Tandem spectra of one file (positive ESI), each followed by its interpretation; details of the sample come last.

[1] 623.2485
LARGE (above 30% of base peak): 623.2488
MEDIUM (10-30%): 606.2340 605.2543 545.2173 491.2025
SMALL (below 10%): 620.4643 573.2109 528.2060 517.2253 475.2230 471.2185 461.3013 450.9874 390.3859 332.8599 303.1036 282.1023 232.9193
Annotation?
Ion formula probably C35H35N4O7+. A better scan would help confirm this. Observed at 8.3 min.

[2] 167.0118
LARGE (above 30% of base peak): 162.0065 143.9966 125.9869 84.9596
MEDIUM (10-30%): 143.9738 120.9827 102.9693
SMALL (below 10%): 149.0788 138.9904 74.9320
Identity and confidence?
Reads as inorganic or metal-containing ion. (p = 0.80). Observed at 8.4 min.

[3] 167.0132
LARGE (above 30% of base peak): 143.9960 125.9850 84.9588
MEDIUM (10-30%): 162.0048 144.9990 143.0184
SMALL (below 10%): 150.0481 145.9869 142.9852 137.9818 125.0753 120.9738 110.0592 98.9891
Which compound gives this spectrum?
Probably not a sample metabolite as such: calcium adduct ion, CaC5H7N2O2+. A better scan would help confirm this. (p = 0.82). Observed at 8.4 min.

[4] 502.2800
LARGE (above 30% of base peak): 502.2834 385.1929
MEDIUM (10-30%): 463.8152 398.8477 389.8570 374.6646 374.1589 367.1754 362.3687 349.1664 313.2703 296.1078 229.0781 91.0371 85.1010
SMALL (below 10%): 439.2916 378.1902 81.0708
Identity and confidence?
By mass alone: 85.1010 C6H13+, 81.0708 C6H9+. Observed at 8.4 min.

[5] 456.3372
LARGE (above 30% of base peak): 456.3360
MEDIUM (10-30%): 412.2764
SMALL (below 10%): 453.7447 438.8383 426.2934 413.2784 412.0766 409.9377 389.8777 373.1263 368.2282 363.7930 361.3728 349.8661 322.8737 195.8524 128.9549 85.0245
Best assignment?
Likely formula C31H42N3 ([M]+, ion C31H42N3+). Observed at 8.5 min.

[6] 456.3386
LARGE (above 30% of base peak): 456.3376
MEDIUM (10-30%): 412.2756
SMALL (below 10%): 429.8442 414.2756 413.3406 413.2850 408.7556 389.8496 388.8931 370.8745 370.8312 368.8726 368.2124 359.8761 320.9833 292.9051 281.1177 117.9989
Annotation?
Likely formula C31H42N3 ([M]+, ion C31H42N3+). Observed at 8.5 min.

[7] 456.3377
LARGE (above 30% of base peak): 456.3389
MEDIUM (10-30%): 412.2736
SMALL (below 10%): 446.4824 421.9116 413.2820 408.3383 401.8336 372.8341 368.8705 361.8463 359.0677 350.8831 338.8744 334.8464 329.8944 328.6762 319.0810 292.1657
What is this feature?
Likely formula C31H42N3 ([M]+, ion C31H42N3+). Observed at 8.6 min.

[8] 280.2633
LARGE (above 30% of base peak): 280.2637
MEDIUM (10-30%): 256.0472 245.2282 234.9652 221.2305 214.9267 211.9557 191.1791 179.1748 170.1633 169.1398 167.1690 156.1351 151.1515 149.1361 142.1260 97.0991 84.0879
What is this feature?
Ion formula C18H34NO+; adduct and structure open. Much of the strong signal is not assigned to this ion. Observed at 8.6 min.

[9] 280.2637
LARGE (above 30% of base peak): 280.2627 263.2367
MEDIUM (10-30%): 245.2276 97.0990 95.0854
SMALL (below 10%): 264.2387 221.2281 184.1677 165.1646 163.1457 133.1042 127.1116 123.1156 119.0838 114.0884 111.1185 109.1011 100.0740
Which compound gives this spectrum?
Tentatively the lipid FA 18:2 amide (C18H33NO, [M+H]+). (p = 0.57). Observed at 8.7 min.
Fragment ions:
m/z 95.0854 C7H11+
m/z 109.1011 C8H13+
m/z 123.1156 C9H15+
m/z 127.1116 C8H15O+
m/z 165.1646 C12H21+
m/z 184.1677 C11H22NO+
m/z 245.2276 C18H29+
m/z 263.2367 C18H31O+
m/z 280.2627 C18H34NO+ precursor

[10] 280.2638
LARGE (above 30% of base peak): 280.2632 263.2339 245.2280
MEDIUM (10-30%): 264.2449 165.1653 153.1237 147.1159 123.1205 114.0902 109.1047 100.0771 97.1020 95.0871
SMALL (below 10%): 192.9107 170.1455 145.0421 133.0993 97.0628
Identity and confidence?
Ion formula C18H34NO+; adduct and structure open. A better scan would help confirm this. Observed at 8.7 min.

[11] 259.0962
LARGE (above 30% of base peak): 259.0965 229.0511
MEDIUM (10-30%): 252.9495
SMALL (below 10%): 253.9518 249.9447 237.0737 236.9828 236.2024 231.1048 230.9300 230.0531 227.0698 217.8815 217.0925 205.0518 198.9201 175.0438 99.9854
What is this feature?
Ion formula probably C15H15O4+. Observed at 8.7 min.

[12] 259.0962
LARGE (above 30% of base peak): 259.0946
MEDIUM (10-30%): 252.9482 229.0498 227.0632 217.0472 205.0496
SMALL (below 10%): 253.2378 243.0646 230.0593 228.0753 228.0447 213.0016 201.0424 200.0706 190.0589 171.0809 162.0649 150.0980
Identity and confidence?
Ion formula C15H15O4+; adduct and structure open. Observed at 8.7 min.

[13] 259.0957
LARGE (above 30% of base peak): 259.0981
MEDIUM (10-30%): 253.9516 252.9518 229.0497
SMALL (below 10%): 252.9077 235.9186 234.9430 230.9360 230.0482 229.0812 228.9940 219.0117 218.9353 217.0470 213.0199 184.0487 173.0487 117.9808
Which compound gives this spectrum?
Ion formula C15H15O4+; adduct and structure open. A better scan would help confirm this. Observed at 8.7 min.

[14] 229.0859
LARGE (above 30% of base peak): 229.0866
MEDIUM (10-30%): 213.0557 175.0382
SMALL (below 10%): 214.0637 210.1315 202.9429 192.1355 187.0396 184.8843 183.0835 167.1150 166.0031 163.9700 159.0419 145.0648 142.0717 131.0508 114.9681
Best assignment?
Likely formula C14H12O3 ([M+H]+, ion C14H13O3+). Observed at 8.8 min.

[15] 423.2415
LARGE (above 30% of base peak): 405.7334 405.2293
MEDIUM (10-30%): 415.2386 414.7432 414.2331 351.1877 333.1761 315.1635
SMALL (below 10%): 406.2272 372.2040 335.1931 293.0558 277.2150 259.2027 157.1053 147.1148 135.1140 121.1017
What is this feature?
Mass differences fit H2O to 405.2293. By mass alone: 121.1017 C9H13+. Observed at 8.8 min.

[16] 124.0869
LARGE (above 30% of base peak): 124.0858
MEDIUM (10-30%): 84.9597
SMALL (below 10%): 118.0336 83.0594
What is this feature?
Ion formula probably C6H10N3+. Observed at 8.8 min.

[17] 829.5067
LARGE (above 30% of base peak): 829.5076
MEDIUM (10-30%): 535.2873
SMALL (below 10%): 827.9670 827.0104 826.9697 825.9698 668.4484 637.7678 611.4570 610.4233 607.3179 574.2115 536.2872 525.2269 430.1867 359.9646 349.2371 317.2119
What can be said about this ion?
Ion formula probably C45H74NaO12+. Observed at 8.8 min.

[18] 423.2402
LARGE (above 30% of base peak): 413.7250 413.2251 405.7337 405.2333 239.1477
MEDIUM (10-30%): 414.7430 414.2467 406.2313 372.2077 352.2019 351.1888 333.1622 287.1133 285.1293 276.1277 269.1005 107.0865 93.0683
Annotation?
By mass alone: 107.0865 C8H11+. Observed at 8.8 min.

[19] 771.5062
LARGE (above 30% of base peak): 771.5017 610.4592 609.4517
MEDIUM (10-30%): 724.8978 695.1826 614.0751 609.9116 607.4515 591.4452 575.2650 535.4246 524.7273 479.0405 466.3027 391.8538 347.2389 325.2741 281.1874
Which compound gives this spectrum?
Mass differences fit C6H10O5 to 609.4517, C6H12O6 to 591.4452. Observed at 8.8 min.

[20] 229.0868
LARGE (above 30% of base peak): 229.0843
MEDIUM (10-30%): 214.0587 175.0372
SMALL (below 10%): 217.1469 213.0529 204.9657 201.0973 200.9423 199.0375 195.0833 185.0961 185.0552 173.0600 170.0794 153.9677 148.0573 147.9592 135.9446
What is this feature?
Ion formula probably C14H13O3+. Observed at 8.8 min.

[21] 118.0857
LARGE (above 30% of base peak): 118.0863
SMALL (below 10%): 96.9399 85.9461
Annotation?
Ion formula C5H12NO2+; adduct and structure open. A better scan would help confirm this. Observed at 8.9 min.

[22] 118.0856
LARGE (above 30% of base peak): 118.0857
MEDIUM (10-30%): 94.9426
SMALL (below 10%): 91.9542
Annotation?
Ion formula C5H12NO2+; adduct and structure open. A better scan would help confirm this. Observed at 9.0 min.

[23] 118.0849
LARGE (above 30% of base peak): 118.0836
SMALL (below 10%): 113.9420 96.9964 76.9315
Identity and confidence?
Reads as inorganic or metal-containing ion. A better scan would help confirm this. (p = 0.75). Observed at 9.0 min.

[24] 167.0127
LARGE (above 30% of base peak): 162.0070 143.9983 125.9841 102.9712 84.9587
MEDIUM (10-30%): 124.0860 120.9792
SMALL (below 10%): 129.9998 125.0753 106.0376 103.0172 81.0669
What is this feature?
Reads as inorganic or metal-containing ion. (p = 0.80). Observed at 9.0 min.

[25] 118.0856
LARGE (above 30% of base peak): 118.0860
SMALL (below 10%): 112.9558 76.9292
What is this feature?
Ion formula probably C5H12NO2+. Observed at 9.2 min.

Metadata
Sample origin: Citrus sinensis
Acquired on: maXis 4G
Preparation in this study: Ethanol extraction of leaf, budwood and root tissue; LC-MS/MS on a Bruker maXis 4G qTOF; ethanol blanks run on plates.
Material: Leaf
Extract: ethanol
Strain: Hamlin scion
Project: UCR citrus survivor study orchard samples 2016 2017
